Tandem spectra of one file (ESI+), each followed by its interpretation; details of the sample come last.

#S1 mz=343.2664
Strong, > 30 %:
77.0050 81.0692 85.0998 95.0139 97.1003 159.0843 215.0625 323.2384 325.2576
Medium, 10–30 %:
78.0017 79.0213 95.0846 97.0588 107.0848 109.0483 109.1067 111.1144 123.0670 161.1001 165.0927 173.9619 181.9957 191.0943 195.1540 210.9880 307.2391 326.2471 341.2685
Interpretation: Fragments with one fitting formula: 95.0139 C5H3O2+. Observed at 4.8 min.

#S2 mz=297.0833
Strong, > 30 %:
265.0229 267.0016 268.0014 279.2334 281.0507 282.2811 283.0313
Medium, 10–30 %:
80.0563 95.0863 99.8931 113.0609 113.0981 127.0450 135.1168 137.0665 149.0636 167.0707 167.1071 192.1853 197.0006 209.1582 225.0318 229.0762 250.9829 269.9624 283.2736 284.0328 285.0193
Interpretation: [M+Na]+ of C12H13F3N2O2; best candidate, uncertain: Fluzinamide, CNC(=O)N1CC(Oc2cccc(C(F)(F)F)c2)C1. Much of the strong signal is not assigned to this ion. Observed at 4.9 min.

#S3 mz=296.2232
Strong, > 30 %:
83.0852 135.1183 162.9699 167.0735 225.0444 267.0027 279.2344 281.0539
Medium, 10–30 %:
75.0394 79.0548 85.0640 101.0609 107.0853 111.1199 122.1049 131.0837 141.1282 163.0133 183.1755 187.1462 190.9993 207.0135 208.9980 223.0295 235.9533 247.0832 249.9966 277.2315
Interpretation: Best ion formula, uncertain: C17H30NO3+. Much of the strong signal is not assigned to this ion. Observed at 4.9 min.

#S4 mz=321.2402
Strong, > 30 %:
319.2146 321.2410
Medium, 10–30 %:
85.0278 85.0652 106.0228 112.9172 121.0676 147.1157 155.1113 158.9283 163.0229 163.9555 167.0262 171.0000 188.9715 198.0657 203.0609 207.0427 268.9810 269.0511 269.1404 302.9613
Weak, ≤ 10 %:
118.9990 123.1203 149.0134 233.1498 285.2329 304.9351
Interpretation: Best ion formula, uncertain: C18H34NaO3+. Another ion of the same compound would help confirm this. Much of the strong signal is not assigned to this ion. Observed at 4.9 min.

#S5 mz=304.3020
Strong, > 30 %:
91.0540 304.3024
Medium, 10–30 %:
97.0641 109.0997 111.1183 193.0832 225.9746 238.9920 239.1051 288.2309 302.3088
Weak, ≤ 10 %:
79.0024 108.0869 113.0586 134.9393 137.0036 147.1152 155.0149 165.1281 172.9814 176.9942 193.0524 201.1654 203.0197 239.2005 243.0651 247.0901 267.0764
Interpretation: Best ion formula, uncertain: C21H38N+. This scan alone may not settle the call. Observed at 5.0 min.

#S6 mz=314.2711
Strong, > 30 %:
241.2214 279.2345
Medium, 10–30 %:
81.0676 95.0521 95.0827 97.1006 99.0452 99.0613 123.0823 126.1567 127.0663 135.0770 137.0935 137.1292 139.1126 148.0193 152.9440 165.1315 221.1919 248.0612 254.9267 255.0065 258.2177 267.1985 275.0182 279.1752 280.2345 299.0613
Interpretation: Composition C18H36NO3+; not identified further. This scan alone may not settle the call. Much of the strong signal is not assigned to this ion. Observed at 5.1 min.

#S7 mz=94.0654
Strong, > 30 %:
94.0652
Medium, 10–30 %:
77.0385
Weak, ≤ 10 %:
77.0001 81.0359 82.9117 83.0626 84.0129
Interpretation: Composition C6H8N+; not identified further. Observed at 5.1 min.

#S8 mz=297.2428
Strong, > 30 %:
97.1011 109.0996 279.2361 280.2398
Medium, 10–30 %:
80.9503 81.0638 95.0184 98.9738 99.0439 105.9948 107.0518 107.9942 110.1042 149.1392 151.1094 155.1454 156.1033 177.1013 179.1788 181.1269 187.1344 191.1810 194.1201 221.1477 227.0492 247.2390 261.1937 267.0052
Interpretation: Composition C18H33O3+; not identified further. Much of the strong signal is not assigned to this ion. Observed at 5.2 min.

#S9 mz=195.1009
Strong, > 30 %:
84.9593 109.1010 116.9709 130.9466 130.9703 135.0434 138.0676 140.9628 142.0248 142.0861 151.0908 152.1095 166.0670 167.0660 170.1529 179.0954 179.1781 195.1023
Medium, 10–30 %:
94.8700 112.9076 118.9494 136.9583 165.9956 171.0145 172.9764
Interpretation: Mass differences fit C3H2O3 to 109.1010. Fragments with one fitting formula: 109.1010 C8H13+. Observed at 5.2 min.

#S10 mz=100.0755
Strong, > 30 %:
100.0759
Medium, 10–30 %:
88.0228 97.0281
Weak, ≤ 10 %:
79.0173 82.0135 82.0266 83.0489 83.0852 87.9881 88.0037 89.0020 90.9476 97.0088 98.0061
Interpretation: Best ion formula, uncertain: C5H10NO+. Another ion of the same compound would help confirm this. Observed at 5.2 min.

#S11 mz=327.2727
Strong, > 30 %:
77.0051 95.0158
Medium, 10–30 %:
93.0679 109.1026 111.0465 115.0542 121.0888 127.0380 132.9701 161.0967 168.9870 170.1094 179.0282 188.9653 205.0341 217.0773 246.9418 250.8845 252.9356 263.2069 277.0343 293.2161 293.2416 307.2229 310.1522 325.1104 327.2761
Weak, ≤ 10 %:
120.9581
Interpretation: Fragments with one fitting formula: 115.0542 C9H7+. Observed at 5.3 min.

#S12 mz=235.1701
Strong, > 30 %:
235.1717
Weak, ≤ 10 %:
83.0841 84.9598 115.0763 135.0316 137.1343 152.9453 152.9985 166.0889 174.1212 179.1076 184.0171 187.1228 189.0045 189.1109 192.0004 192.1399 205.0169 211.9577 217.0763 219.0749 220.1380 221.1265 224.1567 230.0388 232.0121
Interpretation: Mass differences fit C4H8 to 179.1076. Fragments with one fitting formula: 115.0763 C6H11O2+. Observed at 5.3 min.

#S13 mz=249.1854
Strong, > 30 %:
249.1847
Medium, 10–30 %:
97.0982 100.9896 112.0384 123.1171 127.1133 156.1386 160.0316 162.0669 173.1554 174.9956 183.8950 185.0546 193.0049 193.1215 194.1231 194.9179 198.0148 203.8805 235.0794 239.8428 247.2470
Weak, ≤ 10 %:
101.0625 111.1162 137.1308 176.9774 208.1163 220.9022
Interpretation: Composition C16H25O2+; not identified further. This scan alone may not settle the call. Much of the strong signal is not assigned to this ion. Observed at 5.3 min.

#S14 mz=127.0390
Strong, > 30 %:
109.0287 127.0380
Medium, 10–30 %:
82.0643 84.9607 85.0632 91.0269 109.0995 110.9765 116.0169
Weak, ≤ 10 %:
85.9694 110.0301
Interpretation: Best ion formula, uncertain: C6H7O3+. Observed at 5.4 min.

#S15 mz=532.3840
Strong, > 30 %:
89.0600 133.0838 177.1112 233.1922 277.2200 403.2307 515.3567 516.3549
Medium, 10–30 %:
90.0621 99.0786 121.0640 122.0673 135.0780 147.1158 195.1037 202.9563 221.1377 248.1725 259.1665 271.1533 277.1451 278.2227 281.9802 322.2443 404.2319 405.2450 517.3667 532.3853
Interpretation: Composition C28H54NO8+; not identified further. This scan alone may not settle the call. Observed at 5.4 min.

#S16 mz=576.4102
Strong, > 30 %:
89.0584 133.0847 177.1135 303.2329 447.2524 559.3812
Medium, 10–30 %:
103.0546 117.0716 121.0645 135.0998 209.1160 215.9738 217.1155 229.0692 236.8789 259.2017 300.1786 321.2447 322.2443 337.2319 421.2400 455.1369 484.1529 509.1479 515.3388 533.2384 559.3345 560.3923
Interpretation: Mass differences fit NH3 to 559.3812. Fragments with one fitting formula: 103.0546 C8H7+. Observed at 5.4 min.

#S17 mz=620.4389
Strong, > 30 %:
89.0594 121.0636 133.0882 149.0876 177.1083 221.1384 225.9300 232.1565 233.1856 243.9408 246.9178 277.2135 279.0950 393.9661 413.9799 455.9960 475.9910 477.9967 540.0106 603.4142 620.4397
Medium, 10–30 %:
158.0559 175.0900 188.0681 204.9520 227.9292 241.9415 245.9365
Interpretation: Best ion formula, uncertain: C32H62NO10+. Much of the strong signal is not assigned to this ion. Observed at 5.4 min.

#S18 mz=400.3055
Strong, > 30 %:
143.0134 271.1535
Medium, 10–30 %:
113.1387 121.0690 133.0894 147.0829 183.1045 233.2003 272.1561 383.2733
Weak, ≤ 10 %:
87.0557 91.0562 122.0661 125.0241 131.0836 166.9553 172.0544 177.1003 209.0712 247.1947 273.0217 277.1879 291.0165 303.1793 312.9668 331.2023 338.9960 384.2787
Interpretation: Composition C22H42NO5+; not identified further. This scan alone may not settle the call. Observed at 5.4 min.
Peak formulas, by exact mass: 271.1535 C14H23O5+ (C8H19N lost); 183.1045 C13H13N+•; 133.0894 C9H11N+•; 125.0241 C6H5O3+

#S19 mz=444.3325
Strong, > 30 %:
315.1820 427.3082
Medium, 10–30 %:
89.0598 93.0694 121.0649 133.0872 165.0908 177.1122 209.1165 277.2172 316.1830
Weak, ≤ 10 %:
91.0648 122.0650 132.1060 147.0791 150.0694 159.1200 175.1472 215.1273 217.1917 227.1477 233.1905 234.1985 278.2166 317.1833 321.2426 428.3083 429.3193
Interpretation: Likely CC(C)(C)CC(C)(C)c1ccc(OCCOCCOCCOCCOCCO)cc1 (C24H42O6, [M+NH4]+). Likely class: Benzene and substituted derivatives. Observed at 5.5 min.
Chance of each structure for C24H42O6 [M+NH4]+: 0.72 CC(C)(C)CC(C)(C)c1ccc(OCCOCCOCCOCCOCCO)cc1; 0.05 CCCCCC(C)(C)c1ccc(OCCOCCOCCOCCOCCO)cc1; 0.23 not listed
Peak formulas, by exact mass: 427.3082 C24H43O6+ (NH3 lost); 315.1820 C16H27O6+ from *c1ccc(OCCOCCOCCOCCOCCO)cc1; 233.1905 C16H25O+ from *CCOc1ccc(C(C)(C)CC(C)(C)C)cc1; 165.0908 C10H13O2+; 121.0649 C8H9O+; 93.0694 C7H9+

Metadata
Mass spectrometer: maXis
Run type: blank
Project: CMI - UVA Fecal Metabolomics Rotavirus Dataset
